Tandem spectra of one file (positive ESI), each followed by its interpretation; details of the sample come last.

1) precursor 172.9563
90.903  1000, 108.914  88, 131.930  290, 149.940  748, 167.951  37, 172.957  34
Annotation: Reads as inorganic or metal-containing ion. tR 3.5 min. Energy setting: 57.

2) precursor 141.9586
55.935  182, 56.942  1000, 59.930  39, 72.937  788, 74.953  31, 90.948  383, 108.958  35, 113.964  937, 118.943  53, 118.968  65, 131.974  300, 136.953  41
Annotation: Reads as inorganic or metal-containing ion. tR 3.5 min. Energy setting: 57.

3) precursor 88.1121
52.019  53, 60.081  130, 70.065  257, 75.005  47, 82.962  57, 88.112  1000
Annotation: Neutral losses: C2H4 to 60.081. Ion formula C5H14N+; adduct and structure open. This scan alone may not settle the call. tR 3.5 min. Energy setting: 57.

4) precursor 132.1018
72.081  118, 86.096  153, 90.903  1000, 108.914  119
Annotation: Neutral losses: CH2O2 to 86.096, C2H4O2 to 72.081. Likely formula C6H13NO2 ([M+H]+, ion C6H14NO2+). Some main peaks are unassigned, so the spectrum may be mixed. tR 3.5 min. Energy setting: 57.

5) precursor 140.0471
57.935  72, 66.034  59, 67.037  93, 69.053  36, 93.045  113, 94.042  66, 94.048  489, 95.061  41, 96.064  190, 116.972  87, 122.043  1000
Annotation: By mass alone: 93.045 C5H5N2+, 66.034 C4H4N+. The spectrum may be mixed. tR 3.6 min. Energy setting: 57.

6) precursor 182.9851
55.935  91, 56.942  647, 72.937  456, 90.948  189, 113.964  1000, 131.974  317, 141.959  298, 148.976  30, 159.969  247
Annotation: Reads as inorganic or metal-containing ion. tR 3.6 min. Energy setting: 57.

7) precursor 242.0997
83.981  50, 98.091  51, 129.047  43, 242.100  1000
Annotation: Ion formula C9H17NNaO5+; adduct and structure open. This scan alone may not settle the call. tR 3.5 min. Energy setting: 57.

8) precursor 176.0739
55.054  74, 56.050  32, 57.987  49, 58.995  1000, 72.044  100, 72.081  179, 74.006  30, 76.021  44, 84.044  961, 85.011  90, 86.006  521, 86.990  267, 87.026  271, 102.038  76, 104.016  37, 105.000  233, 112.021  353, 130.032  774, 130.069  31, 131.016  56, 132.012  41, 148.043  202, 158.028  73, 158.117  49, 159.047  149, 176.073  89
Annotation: Neutral losses: C2H6O to 130.032. Likely formula C7H13NO2S ([M+H]+, ion C7H14NO2S+). Likely class: Carboxylic acids and derivatives. The spectrum may be mixed. tR 3.5 min. Energy setting: 57.
Candidates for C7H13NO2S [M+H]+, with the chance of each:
  0.18 2-propyl-1,3-thiazolidine-4-carboxylic acid, CCCC1NC(C(=O)O)CS1
  0.07 2-propan-2-yl-1,3-thiazolidine-4-carboxylic acid, CC(C)C1NC(C(=O)O)CS1
  0.75 other

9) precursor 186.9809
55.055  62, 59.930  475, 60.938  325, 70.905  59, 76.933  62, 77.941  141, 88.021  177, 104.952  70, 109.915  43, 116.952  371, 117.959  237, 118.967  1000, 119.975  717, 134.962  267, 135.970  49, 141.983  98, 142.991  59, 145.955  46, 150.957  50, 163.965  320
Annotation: Reads as inorganic or metal-containing ion. tR 3.5 min. Energy setting: 57.

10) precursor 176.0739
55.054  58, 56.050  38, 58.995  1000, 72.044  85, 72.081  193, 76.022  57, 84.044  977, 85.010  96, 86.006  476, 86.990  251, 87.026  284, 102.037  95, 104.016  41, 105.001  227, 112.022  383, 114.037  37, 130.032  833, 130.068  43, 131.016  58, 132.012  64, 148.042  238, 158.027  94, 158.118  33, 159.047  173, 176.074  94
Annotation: Neutral losses: C2H6O to 130.032. Likely formula C7H13NO2S ([M+H]+, ion C7H14NO2S+). Likely class: Carboxylic acids and derivatives. The spectrum may be mixed. tR 3.5 min. Energy setting: 57.
Candidates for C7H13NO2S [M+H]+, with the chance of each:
  0.18 2-propyl-1,3-thiazolidine-4-carboxylic acid, CCCC1NC(C(=O)O)CS1
  0.07 2-propan-2-yl-1,3-thiazolidine-4-carboxylic acid, CC(C)C1NC(C(=O)O)CS1
  0.75 other

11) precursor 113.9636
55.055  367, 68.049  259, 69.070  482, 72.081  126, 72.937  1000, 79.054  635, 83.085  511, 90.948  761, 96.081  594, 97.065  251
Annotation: Reads as iron adduct ion (FeC2H4NO+). The spectrum may be mixed. tR 3.6 min. Energy setting: 57.

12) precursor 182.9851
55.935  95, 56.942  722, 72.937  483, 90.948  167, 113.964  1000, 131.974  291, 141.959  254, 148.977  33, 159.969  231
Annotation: Reads as inorganic or metal-containing ion. tR 3.5 min. Energy setting: 57.

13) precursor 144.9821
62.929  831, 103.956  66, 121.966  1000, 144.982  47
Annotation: Reads as inorganic or metal-containing ion. tR 3.5 min. Energy setting: 57.

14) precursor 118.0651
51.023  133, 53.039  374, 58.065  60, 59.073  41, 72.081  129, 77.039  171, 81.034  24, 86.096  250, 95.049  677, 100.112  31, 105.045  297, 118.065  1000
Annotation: Ion formula C8H8N+; adduct and structure open. tR 3.5 min. Energy setting: 57.

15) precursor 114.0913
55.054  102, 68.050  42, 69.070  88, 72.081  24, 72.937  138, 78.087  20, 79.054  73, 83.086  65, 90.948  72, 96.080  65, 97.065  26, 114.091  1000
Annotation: Neutral losses: H2O to 96.080, H2O + NH3 to 79.054, CH3NO to 69.070, C2H6O to 68.050. Ion formula C6H12NO+; adduct and structure open. The spectrum may be mixed. tR 3.5 min. Energy setting: 57.

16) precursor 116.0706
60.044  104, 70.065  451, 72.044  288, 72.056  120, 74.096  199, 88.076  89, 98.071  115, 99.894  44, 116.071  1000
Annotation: Neutral losses: CO to 88.076, CH2O2 to 70.065. [M+H]+ of C5H9NO2; a weak lead is Proline, O=C(O)C1CCCN1 or something close to it. Likely class: Carboxylic acids and derivatives. tR 3.5 min. Energy setting: 57.
Candidates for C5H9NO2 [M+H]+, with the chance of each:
  0.37 Proline, O=C(O)C1CCCN1
  0.63 other

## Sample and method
Organism or sample type: Homo sapiens; Rickettsia parkeri
Mass spectrometer: Thermo Q Exactive HF hybrid Orbitrap
This injection: material: A549 cells; treatment: Rickettsia parkeri infection; time: 4 days; strain: A549; genotype: Rickettsia parkeri & human
Data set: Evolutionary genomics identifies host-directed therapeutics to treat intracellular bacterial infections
